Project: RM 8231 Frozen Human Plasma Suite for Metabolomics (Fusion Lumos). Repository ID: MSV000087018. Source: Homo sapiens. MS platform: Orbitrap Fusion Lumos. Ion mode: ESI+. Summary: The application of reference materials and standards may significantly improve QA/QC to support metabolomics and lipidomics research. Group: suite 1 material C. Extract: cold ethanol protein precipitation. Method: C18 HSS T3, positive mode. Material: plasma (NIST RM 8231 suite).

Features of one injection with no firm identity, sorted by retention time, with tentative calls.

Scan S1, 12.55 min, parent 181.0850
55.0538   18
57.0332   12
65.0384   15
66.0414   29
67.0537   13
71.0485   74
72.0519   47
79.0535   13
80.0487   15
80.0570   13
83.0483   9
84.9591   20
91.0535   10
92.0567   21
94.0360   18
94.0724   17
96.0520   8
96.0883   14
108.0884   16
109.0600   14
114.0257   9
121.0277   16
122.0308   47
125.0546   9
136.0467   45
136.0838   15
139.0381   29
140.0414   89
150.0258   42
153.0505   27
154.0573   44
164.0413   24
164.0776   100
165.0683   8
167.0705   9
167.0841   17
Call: Tentative composition C10H13O3+. A better scan would help confirm this. Much of the strong signal is not assigned to this ion.

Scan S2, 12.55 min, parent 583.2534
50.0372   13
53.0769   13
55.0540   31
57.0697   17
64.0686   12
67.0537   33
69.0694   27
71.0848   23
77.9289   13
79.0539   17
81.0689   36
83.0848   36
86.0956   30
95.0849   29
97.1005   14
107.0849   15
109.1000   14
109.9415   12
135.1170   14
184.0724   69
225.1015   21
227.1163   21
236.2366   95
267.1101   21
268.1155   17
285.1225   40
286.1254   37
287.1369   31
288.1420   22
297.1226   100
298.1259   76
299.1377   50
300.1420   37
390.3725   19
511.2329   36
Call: Low-mass fragments fit 109.1000 C8H13+, 107.0849 C8H11+, 97.1005 C7H13+, 95.0849 C7H11+, 86.0956 C5H12N+, 83.0848 C6H11+, 81.0689 C6H9+, 79.0539 C6H7+, 71.0848 C5H11+, 69.0694 C5H9+, 67.0537 C5H7+, 57.0697 C4H9+, 55.0540 C4H7+. No confident formula. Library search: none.

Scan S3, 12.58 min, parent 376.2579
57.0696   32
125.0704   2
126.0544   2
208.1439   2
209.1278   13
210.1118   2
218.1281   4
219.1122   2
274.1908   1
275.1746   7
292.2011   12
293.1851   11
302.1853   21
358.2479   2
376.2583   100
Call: [M+H]+ of C21H33N3O3, probably CC(C)(C)C(=O)Nc1cc(NC(=O)C(C)(C)C)cc(NC(=O)C(C)(C)C)c1. Class: Benzene and substituted derivatives. Confidence 0.75.
Peak assignments: 57.0696 = C4H9+ (*C(C)(C)C); 125.0704 = C6H9N2O+; 126.0544 = C6H8NO2+; 208.1439 = C11H18N3O+; 209.1278 = C11H17N2O2+; 210.1118 = C11H16NO3+; 218.1281 = C12H16N3O+; 219.1122 = C12H15N2O2+; 292.2011 = C18H28O3+•; 302.1853 = C19H26O3+•; 376.2583 = precursor
Possible structures for C21H33N3O3 [M+H]+ (probability): CC(C)(C)C(=O)Nc1cc(NC(=O)C(C)(C)C)cc(NC(=O)C(C)(C)C)c1 (0.75); none of these (0.25)

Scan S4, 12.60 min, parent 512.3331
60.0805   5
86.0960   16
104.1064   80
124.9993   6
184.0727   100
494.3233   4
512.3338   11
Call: A weak lead: LPC 16:0;O, C24H50NO8P, [M+H]+. Confidence 0.99.
Peak assignments: 60.0805 = C3H10N+; 86.0960 = C5H12N+; 104.1064 = C5H14NO+; 124.9993 = C2H6O4P+; 184.0727 = C5H15NO4P+; 512.3338 = precursor

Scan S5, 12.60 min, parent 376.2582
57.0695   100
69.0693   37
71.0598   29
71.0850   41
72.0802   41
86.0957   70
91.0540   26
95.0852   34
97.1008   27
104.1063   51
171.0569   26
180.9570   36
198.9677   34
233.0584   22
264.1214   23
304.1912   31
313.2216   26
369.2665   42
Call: Tentative composition C21H34N3O3+. Confidence 0.74.
Peak assignments: 57.0695 = C4H9+; 69.0693 = C5H9+; 71.0598 = C3H7N2+; 71.0850 = C5H11+; 72.0802 = C4H10N+; 86.0957 = C5H12N+; 91.0540 = C7H7+; 95.0852 = C7H11+; 97.1008 = C7H13+; 104.1063 = C5H14NO+; 304.1912 = C21H24N2+•

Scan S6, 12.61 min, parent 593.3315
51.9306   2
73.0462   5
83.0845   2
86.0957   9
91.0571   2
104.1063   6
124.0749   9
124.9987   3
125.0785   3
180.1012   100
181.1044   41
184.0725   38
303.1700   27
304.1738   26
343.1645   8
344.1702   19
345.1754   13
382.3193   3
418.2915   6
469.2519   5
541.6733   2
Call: Low-mass fragments fit 124.0749 C7H10NO+, 104.1063 C5H14NO+, 86.0957 C5H12N+. Tentative formulas, best first: C33H45N4O6+ (score 0.08, explains 84%). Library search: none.

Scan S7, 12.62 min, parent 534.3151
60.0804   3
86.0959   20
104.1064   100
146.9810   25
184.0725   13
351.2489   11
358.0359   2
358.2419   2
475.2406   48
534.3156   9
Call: A weak lead: LPC 16:0;O, C24H50NO8P, [M+Na]+. Confidence 0.97.
Peak assignments: 86.0959 = C5H12N+; 104.1064 = C5H14NO+; 146.9810 = C2H5NaO4P+; 351.2489 = C19H36NaO4+; 475.2406 = C21H41NaO8P+; 534.3156 = precursor

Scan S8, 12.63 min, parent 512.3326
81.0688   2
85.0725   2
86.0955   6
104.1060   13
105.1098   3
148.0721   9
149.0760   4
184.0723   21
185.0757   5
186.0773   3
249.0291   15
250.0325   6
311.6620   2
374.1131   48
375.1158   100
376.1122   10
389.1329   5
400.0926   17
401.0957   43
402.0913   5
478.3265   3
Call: Tentative composition C24H51NO8P+. Much of the strong signal is not assigned to this ion.

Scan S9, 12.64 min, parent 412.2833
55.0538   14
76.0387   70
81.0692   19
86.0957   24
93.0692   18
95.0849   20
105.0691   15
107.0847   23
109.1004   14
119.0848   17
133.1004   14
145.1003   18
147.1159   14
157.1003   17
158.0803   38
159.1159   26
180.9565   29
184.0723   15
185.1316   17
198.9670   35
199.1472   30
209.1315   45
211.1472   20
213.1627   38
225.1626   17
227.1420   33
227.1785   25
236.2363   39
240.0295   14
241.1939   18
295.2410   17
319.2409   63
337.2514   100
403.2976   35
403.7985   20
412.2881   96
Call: Precursor loses C2H5NO2 to 337.2514. Low-mass fragments fit 159.1159 C12H15+, 158.0803 C7H12NO3+, 157.1003 C12H13+, 147.1159 C11H15+, 145.1003 C11H13+, 133.1004 C10H13+, 119.0848 C9H11+, 109.1004 C8H13+, 107.0847 C8H11+, 105.0691 C8H9+, 95.0849 C7H11+, 93.0692 C7H9+, 86.0957 C5H12N+, 81.0692 C6H9+, 76.0387 C2H6NO2+, 55.0538 C4H7+. No confident formula. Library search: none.

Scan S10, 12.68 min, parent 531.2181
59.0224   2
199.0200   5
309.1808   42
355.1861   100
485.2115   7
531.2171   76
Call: Ion C26H36NaO10+, likely [M+Na]+ of C26H36O10; structure open. Confidence 0.89.
Peak assignments: 199.0200 = C6H8NaO6+; 309.1808 = C19H26NaO2+; 355.1861 = C20H28NaO4+; 485.2115 = C25H34NaO8+; 531.2171 = precursor

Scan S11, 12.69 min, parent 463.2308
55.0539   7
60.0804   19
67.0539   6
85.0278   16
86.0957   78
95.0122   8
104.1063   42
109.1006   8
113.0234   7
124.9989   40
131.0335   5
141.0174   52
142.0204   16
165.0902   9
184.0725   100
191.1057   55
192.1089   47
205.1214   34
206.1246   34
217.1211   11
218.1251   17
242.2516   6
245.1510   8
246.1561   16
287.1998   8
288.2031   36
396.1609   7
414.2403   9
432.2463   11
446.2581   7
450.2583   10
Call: Low-mass fragments fit 165.0902 C10H13O2+, 141.0174 C6H5O4+, 109.1006 C8H13+, 104.1063 C5H14NO+, 95.0122 C5H3O2+, 86.0957 C5H12N+, 85.0278 C4H5O2+, 67.0539 C5H7+, 60.0804 C3H10N+, 55.0539 C4H7+. Commonly read as 104.1063 (choline), 85.0278 (the acylcarnitine marker), though other structures fit. No confident formula. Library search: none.

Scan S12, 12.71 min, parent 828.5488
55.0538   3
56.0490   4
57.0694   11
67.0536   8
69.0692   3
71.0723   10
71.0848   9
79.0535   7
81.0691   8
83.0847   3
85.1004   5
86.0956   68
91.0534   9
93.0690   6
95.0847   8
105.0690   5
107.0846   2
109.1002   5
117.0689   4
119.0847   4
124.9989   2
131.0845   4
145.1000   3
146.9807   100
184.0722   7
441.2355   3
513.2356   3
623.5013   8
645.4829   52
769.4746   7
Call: Ion C46H80NNaO8P+, likely [M+Na]+ of C46H80NO8P; structure open. Class: Glycerophospholipids. Confidence 0.82.
Peak assignments: 57.0694 = C4H9+; 67.0536 = C5H7+; 71.0848 = C5H11+; 79.0535 = C6H7+; 81.0691 = C6H9+; 85.1004 = C6H13+; 86.0956 = C5H12N+; 91.0534 = C7H7+; 93.0690 = C7H9+; 95.0847 = C7H11+; 105.0690 = C8H9+; 109.1002 = C8H13+; 131.0845 = C10H11+; 146.9807 = C2H5NaO4P+; 645.4829 = C43H65O4+; 769.4746 = C43H71NaO8P+

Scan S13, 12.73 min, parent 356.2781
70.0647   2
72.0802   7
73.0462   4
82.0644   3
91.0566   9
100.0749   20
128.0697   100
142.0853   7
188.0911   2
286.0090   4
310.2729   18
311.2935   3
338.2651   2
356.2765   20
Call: [M+H]+ of C20H37NO4; probably 1-(3-dodecoxy-3-oxopropyl)pyrrolidine-2-carboxylic acid, CCCCCCCCCCCCOC(=O)CCN1CCCC1C(=O)O or a near isomer. Class: Carboxylic acids and derivatives. Confidence 0.70.
Peak assignments: 72.0802 = C4H10N+; 100.0749 = C5H10NO+; 128.0697 = C6H10NO2+; 142.0853 = C7H12NO2+; 356.2765 = precursor
Possible structures for C20H37NO4 [M+H]+ (probability): 1-(3-dodecoxy-3-oxopropyl)pyrrolidine-2-carboxylic acid, CCCCCCCCCCCCOC(=O)CCN1CCCC1C(=O)O (0.70); none of these (0.30)

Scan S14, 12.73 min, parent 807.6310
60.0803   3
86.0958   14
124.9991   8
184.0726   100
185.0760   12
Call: Tentative composition C45H89N2NaO6P+. A better scan would help confirm this. Confidence 0.69.
Peak assignments: 86.0958 = C5H12N+

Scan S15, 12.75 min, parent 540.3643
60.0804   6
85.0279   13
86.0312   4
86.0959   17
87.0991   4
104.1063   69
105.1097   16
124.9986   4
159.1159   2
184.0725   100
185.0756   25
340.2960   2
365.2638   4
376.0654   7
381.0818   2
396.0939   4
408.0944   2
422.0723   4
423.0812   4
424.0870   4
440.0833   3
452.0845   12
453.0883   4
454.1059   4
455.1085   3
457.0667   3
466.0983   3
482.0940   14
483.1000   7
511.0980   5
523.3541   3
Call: A weak lead: LPC 18:0;O, C26H54NO8P, [M+H]+. Confidence 0.81.
Peak assignments: 60.0804 = C3H10N+; 85.0279 = C4H5O2+; 86.0959 = C5H12N+; 104.1063 = C5H14NO+; 124.9986 = C2H6O4P+; 184.0725 = C5H15NO4P+

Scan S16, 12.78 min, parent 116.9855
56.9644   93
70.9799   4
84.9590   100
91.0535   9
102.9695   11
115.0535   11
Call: Likely inorganic or metal-containing ion. Confidence 0.80.
